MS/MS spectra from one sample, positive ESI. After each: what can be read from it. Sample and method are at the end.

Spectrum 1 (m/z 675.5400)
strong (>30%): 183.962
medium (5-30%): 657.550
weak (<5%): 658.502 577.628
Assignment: Ion formula probably C37H76N2O6P+. Some main peaks are unassigned, so the spectrum may be mixed. Elutes at 40.8 min.

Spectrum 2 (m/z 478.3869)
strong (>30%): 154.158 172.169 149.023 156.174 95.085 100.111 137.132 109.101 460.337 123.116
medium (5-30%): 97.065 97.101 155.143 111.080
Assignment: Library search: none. No formula scored well. By mass alone: 156.174 C10H22N+, 154.158 C10H20N+, 137.132 C10H17+, 123.116 C9H15+, 111.080 C7H11O+, 109.101 C8H13+, 100.111 C6H14N+, 97.101 C7H13+, 97.065 C6H9O+, 95.085 C7H11+. Elutes at 40.9 min.

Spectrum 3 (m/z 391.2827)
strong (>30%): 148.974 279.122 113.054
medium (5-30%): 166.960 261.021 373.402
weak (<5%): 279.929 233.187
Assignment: Ion formula probably C24H39O4+. This scan alone may not settle the call. Some main peaks are unassigned, so the spectrum may be mixed. Elutes at 41.0 min.

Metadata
Organism: Mus musculus
MS platform: LTQ Orbitrap Velos
Study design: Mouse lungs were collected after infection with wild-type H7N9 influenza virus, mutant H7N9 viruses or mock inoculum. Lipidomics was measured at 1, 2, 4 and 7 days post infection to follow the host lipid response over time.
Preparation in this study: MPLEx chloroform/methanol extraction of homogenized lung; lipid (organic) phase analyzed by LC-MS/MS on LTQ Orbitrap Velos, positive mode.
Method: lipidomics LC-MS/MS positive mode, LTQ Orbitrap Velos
Material: lung
Time: 4 days
Project: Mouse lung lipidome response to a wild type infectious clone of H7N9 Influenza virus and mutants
Tags: omics, lipidomics, H7N9
